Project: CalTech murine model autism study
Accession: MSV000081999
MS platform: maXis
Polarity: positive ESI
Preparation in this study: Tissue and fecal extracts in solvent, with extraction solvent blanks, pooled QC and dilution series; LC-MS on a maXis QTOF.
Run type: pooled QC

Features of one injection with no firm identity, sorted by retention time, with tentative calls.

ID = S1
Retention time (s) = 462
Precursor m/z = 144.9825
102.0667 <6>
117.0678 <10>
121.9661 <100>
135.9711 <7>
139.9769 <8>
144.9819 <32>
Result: Reads as inorganic or metal-containing ion. A better scan would help confirm this. Estimated probability 0.56.

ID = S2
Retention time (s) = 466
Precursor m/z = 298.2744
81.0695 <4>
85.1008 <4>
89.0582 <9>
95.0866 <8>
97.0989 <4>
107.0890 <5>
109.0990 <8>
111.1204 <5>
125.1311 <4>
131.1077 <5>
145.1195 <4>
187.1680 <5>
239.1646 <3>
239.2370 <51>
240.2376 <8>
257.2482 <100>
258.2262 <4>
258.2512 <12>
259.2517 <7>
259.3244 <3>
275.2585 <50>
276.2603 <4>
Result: Tentative composition C18H36NO2+. A better scan would help confirm this. Estimated probability 0.90.
Annotated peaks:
  81.0695 C6H9+
  85.1008 C6H13+
  187.1680 C11H23O2+
  239.2370 C16H31O+ (loss of C2H5NO)
  257.2482 C16H33O2+ (loss of C2H3N)

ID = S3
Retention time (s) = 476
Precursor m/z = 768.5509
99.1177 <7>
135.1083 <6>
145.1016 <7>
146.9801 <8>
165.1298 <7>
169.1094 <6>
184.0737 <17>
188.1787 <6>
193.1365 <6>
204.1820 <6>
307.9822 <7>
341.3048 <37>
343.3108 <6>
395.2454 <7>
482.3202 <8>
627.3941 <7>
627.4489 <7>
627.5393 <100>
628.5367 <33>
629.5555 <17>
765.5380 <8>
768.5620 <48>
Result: Tentative composition C43H79NO8P+.

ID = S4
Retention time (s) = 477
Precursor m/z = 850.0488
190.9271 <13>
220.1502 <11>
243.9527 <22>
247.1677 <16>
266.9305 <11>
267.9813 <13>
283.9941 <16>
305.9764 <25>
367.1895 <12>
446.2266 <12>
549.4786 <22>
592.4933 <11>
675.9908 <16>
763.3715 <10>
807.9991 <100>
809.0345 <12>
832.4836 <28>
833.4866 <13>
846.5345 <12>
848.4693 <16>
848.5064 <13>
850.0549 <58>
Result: Mass differences fit C3H6 to 807.9991. No confident formula. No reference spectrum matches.

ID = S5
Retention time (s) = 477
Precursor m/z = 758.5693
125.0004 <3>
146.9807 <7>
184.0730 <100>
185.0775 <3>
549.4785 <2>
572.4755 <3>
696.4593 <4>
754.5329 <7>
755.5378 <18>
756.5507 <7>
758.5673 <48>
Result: Likely formula C42H80NO8P ([M+H]+, ion C42H81NO8P+). Class: Glycerophospholipids. A better scan would help confirm this. Estimated probability 0.89.
Annotated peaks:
  184.0730 C5H15NO4P+
  758.5673 C42H81NO8P+ precursor

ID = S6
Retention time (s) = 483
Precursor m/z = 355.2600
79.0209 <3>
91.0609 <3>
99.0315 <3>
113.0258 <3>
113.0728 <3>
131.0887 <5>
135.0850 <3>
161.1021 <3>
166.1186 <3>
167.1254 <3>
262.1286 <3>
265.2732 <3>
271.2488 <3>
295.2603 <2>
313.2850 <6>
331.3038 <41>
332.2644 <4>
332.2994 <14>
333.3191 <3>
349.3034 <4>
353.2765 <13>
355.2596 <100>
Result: Ion formula C22H36NaO2+; adduct and structure open. This ion alone may not settle the call.

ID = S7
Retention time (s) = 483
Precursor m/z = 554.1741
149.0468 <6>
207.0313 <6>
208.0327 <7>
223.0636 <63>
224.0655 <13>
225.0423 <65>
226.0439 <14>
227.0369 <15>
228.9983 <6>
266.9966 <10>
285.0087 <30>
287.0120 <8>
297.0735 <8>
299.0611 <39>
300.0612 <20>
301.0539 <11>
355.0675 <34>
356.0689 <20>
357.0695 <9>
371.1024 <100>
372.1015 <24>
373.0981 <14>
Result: Reads as siloxane background ion. Estimated probability 0.95.

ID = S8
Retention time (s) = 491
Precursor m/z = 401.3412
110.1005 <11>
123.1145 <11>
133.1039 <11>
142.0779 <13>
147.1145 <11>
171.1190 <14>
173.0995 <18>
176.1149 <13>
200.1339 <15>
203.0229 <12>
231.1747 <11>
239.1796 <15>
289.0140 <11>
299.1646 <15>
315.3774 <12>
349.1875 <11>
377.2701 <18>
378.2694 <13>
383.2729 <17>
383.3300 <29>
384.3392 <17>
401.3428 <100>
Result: Ion formula C27H45O2+; adduct and structure open. Much of the strong signal is not assigned to this ion.

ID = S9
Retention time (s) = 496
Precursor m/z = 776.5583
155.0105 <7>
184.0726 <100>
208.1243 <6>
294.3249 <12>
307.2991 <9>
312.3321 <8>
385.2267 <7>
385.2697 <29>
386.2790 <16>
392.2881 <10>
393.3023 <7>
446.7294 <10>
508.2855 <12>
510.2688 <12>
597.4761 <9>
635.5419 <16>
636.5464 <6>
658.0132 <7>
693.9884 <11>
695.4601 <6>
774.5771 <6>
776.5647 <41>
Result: Tentative composition C45H79NO7P+. Class: Glycerophospholipids. Estimated probability 0.78.
Annotated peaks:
  155.0105 C3H8O5P+
  184.0726 C5H15NO4P+
  307.2991 C21H39O+
  385.2697 C18H42O6P+
  635.5419 C39H74NO3P+•
  776.5647 C45H79NO7P+ precursor

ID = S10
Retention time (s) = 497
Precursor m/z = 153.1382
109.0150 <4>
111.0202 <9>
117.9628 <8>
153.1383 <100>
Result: Tentative composition C9H17N2+. A better scan would help confirm this.

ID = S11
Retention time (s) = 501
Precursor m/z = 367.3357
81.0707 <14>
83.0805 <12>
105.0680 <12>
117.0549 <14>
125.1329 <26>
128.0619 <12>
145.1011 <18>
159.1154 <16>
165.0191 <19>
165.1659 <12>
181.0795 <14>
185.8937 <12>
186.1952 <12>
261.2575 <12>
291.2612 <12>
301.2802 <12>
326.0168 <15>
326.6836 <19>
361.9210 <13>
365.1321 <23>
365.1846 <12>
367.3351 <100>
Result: Tentative composition C27H43+. Much of the strong signal is not assigned to this ion.

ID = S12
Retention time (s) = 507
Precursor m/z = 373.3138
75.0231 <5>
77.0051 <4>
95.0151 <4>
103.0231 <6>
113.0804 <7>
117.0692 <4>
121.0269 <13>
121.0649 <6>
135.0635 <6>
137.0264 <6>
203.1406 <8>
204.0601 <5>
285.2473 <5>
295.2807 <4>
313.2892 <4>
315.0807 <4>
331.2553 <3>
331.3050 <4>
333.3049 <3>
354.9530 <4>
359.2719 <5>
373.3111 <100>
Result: Low-mass fragments fit 121.0649 C8H9O+, 117.0692 C9H9+. No confident formula. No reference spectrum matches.

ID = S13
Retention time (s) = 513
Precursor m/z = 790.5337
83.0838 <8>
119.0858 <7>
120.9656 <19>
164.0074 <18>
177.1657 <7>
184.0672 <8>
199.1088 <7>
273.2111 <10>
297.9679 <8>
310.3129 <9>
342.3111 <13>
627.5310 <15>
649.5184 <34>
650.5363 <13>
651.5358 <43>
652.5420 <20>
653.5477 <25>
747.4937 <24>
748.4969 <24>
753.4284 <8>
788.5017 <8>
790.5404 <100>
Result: Low-mass fragments fit 119.0858 C9H11+. No confident formula. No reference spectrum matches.

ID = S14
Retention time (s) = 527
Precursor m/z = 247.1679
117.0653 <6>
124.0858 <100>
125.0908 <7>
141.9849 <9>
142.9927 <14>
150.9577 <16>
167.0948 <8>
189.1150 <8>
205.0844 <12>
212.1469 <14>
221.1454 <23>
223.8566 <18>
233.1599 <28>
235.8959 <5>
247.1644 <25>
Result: Tentative composition C16H23O2+. A better scan would help confirm this. Much of the strong signal is not assigned to this ion.

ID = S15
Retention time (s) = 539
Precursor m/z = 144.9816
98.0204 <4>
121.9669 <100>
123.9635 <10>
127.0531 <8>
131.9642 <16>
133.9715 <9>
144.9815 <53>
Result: Reads as inorganic or metal-containing ion. Estimated probability 0.80.

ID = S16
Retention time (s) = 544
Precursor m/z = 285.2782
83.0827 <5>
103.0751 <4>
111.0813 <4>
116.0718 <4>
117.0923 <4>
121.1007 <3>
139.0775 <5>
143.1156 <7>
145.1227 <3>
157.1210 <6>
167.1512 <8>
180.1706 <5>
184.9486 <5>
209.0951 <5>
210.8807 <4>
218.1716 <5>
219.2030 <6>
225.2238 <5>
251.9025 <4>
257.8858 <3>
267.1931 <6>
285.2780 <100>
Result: Ion formula C18H37O2+; adduct and structure open. A better scan would help confirm this.

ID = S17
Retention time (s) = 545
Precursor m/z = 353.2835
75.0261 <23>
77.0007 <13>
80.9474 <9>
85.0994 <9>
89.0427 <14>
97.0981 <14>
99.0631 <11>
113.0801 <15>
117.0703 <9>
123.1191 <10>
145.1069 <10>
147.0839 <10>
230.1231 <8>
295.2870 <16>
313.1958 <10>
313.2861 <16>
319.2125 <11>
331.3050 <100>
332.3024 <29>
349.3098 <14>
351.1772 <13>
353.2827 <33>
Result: Low-mass fragments fit 117.0703 C9H9+. No confident formula. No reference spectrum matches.

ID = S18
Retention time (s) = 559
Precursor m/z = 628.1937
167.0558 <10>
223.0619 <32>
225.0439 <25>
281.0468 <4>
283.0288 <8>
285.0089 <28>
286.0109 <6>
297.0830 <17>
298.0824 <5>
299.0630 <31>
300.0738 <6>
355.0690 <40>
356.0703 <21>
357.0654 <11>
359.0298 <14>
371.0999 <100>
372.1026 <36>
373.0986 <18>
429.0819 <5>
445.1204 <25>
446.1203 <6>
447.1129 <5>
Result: Reads as siloxane background ion. Estimated probability 0.95.

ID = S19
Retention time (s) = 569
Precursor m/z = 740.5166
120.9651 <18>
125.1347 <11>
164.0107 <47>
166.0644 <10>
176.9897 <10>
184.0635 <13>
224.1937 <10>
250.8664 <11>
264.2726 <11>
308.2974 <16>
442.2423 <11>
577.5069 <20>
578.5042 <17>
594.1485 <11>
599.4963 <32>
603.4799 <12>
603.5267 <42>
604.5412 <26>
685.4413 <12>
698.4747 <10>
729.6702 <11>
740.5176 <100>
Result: Tentative composition C39H76NNaO8P+. This ion alone may not settle the call.

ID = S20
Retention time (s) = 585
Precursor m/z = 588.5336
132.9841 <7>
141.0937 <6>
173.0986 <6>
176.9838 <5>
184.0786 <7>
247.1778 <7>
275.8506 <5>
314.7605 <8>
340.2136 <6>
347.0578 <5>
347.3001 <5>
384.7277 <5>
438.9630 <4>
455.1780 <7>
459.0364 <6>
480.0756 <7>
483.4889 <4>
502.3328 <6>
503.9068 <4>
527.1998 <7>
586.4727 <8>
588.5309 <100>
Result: Ion formula C36H71NNaO3+; adduct and structure open. This ion alone may not settle the call.

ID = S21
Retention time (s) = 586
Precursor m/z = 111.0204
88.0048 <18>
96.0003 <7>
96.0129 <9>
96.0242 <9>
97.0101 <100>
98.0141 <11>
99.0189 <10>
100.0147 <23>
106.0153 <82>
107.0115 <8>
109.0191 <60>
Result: Tentative composition C2H8O3P+. A better scan would help confirm this. Much of the strong signal is not assigned to this ion.

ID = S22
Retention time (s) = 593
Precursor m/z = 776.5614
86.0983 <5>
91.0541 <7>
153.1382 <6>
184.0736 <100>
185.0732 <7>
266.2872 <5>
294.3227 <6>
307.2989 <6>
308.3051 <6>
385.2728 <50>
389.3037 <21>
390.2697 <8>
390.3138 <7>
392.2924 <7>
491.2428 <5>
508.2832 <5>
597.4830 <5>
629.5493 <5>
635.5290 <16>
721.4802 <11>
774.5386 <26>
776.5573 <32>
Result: Tentative composition C45H79NO7P+. A better scan would help confirm this. Estimated probability 0.73.
Annotated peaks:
  91.0541 C7H7+
  184.0736 C5H15NO4P+
  307.2989 C21H39O+
  385.2728 C25H37O3+
  389.3037 C25H41O3+
  508.2832 C27H43NO6P+
  597.4830 C32H70O7P+
  629.5493 C41H73O4+
  776.5573 C45H79NO7P+ precursor
